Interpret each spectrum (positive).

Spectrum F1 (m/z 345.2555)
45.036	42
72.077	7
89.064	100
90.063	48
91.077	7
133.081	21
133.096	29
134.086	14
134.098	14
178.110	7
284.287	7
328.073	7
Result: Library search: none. No formula scored well. Fragments with one fitting formula: 133.096 C5H13N2O2+, 91.077 C4H11O2+. Retention 1.5 min.

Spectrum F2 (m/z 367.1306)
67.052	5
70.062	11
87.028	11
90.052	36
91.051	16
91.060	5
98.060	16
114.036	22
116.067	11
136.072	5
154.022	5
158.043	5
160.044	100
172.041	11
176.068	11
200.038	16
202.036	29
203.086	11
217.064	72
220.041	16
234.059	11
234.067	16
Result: Tentatively COC(=O)C(NC(=O)Cc1ccccc1)C1NC(C(=O)O)C(C)(C)S1 or a related isomer (C17H22N2O5S, [M+H]+). Retention 1.5 min.
Possible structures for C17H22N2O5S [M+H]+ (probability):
- COC(=O)C(NC(=O)Cc1ccccc1)C1NC(C(=O)O)C(C)(C)S1: 29%
- other: 71%

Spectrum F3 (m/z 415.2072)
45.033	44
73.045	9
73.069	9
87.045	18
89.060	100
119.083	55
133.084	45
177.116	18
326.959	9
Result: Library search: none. No formula scored well. Fragments with one fitting formula: 89.060 C4H9O2+, 87.045 C4H7O2+, 45.033 C2H5O+. The spectrum may be mixed. Retention 1.5 min.

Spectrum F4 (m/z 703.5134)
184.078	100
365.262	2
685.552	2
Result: Best ion formula, uncertain: C38H73NO8P+. What was isolated is the M+1 isotope of that ion. Retention 1.5 min.

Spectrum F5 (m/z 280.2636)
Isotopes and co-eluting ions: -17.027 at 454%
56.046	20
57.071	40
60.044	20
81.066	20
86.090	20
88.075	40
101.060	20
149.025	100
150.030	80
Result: Best ion formula, uncertain: C18H34NO+. The call may need more than this one scan. Retention 1.5 min.

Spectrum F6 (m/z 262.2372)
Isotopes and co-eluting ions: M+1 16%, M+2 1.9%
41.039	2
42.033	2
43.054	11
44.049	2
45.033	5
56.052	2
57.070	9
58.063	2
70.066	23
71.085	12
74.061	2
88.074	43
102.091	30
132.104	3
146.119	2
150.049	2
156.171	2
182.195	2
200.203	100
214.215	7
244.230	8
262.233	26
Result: Composition C14H32NO3+; not identified further. Retention 1.5 min.

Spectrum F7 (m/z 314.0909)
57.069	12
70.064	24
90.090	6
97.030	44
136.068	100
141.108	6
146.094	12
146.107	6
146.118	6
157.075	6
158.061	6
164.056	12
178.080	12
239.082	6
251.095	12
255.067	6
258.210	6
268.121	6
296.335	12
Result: Tentatively 5'-Deoxy-5'-(methylsulfinyl)adenosine, C[S+]([O-])CC1OC(n2cnc3c(N)ncnc32)C(O)C1O (C11H15N5O4S, [M+H]+). This scan alone may not settle the call. Retention 1.5 min.
Possible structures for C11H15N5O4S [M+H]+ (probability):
- 5'-Deoxy-5'-(methylsulfinyl)adenosine, C[S+]([O-])CC1OC(n2cnc3c(N)ncnc32)C(O)C1O: 65%
- other: 35%

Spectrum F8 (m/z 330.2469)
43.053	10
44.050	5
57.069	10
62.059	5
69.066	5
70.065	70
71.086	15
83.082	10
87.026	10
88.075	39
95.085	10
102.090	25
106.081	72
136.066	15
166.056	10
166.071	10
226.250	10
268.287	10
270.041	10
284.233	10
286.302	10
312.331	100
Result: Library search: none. No formula scored well. Fragments with one fitting formula: 88.075 C4H10NO+, 71.086 C5H11+, 70.065 C4H8N+. Retention 1.5 min.

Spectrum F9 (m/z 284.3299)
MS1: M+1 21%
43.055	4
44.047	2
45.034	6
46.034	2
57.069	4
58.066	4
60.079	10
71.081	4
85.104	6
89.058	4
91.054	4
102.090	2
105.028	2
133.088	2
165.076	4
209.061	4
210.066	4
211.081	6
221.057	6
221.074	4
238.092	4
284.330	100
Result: Best ion formula, uncertain: C19H42N+. The call may need more than this one scan. Retention 1.5 min.

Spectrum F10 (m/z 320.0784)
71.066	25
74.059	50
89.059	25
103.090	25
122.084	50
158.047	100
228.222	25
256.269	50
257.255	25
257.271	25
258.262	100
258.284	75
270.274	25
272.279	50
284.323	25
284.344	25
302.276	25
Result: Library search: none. No formula scored well. Fragments with one fitting formula: 89.059 C4H9O2+, 74.059 C3H8NO+. The spectrum may be mixed. Retention 1.5 min.

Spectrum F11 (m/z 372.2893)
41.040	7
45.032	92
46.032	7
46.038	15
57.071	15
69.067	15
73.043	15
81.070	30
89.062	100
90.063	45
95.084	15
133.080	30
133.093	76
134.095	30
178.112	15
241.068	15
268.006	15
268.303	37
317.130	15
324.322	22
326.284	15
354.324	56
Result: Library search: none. No formula scored well. Losses from the precursor: CH2O2 to 326.284. Fragments with one fitting formula: 81.070 C6H9+, 57.071 C4H9+, 45.032 C2H5O+. Retention 1.5 min.

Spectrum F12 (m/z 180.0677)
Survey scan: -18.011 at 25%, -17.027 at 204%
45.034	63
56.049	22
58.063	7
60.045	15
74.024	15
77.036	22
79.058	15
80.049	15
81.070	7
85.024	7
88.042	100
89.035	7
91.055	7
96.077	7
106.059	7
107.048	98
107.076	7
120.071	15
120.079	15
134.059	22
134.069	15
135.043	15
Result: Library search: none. No formula scored well. Fragments with one fitting formula: 60.045 C2H6NO+, 56.049 C3H6N+, 45.034 C2H5O+. Retention 1.6 min.

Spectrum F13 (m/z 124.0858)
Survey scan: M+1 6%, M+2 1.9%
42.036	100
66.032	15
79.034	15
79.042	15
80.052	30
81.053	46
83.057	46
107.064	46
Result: Best ion formula, uncertain: C6H10N3+. The call may need more than this one scan. Some main peaks are unassigned, so the spectrum may be mixed. Retention 1.6 min.

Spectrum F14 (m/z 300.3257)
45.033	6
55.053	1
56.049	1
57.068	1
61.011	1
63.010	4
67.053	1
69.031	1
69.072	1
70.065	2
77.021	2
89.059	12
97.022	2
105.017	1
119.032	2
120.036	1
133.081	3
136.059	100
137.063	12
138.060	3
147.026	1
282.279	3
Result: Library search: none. No formula scored well. Fragments with one fitting formula: 89.059 C4H9O2+, 45.033 C2H5O+. Retention 1.6 min.

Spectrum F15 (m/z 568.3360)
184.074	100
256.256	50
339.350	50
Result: Tentatively the lipid LPC 22:6 (C30H50NO7P, [M+H]+). Retention 1.6 min.

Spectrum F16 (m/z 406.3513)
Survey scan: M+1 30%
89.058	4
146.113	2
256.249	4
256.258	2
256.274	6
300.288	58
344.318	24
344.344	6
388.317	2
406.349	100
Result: C22H48NO5+; most likely C22H47NO5 as [M+H]+. No structure assigned. This scan alone may not settle the call. Retention 1.6 min.
Possible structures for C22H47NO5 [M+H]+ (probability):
- CCCCCCCCCCCCN(CCOCCO)CCOCCOCCO: 35%
- other: 65%

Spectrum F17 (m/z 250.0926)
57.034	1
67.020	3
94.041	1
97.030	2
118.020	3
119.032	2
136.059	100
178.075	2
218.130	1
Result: Composition C10H12N5O3+; not identified further. Retention 1.6 min.
Possible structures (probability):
- Adenosine, Nc1ncnc2c1ncn2C1OC(CO)C(O)C1O as [M+H-H2O]+: 30%
- Nc1ncnc2c1ncn2C1OC(CO)=CC1O as [M+H]+: 7%
- 5-(6-aminopurin-9-yl)-3-hydroxyoxolane-2-carbaldehyde, Nc1ncnc2c1ncn2C1CC(O)C(C=O)O1 as [M+H]+: 5%
- other: 58%

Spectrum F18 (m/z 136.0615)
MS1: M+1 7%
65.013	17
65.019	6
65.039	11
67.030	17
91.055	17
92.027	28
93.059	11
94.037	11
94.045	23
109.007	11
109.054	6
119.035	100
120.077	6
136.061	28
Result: Composition C5H6N5+; not identified further. This scan alone may not settle the call. Retention 1.6 min.

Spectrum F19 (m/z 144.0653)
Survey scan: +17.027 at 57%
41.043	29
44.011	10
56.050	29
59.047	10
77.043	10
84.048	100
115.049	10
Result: C6H10NO3+; most likely C6H9NO3 as [M+H]+. No structure assigned. Some main peaks are unassigned, so the spectrum may be mixed. Retention 1.6 min.

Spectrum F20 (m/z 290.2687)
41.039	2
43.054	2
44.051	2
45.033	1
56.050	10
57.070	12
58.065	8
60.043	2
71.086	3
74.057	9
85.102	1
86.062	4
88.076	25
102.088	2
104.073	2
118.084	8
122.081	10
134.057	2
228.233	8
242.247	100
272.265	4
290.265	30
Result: Main product ions: 242.247 C15H32NO+, 122.081 C4H12NO3+, 88.076 C4H10NO+, 58.065 C3H8N+, 57.070 C4H9+, 56.050 C3H6N+. Tentatively N,N-bis(2-hydroxyethyl)dodecan-1-amine oxide, CCCCCCCCCCCC[N+]([O-])(CCO)CCO or a related isomer (C16H35NO3, [M+H]+). Retention 1.6 min.
Possible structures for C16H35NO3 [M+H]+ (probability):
- N,N-bis(2-hydroxyethyl)dodecan-1-amine oxide, CCCCCCCCCCCC[N+]([O-])(CCO)CCO: 40%
- other: 60%

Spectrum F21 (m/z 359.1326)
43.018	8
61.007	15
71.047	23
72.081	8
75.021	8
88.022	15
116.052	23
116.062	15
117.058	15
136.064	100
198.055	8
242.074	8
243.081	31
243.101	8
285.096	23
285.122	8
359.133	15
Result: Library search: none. No formula scored well. Fragments with one fitting formula: 72.081 C4H10N+, 43.018 C2H3O+. Retention 1.6 min.

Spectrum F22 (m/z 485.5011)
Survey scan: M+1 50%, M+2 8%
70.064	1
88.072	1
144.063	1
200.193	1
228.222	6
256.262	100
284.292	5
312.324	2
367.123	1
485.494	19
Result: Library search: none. Candidate ion formulas, none certain: C30H65N2O2+ (score 0.56, explains 65%). If right, neutral C30H64N2O2, [M+H]+. Under C30H65N2O2+: fragment formulas: 284.292 C18H38NO+, 256.262 C16H34NO+. Retention 1.7 min.

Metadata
Organism or sample type: Homo sapiens
MS platform: ABI Sciex 6600 TripleTOF
Sample metadata: strain: PLC/PRF/5 (PLC) hepatocellular carcinoma cell line; genotype: wild type; material: Cultured cells; chromatography: HILIC; ACQUITY UPLC BEH Amide (100 x 2.1mm,1.7um)
Data set: A Mammalian Conserved Circular RNA CircLARP2 Regulates Hepatocellular Carcinoma Metastasis and Lipid Metabolism (Part 1)
Accession: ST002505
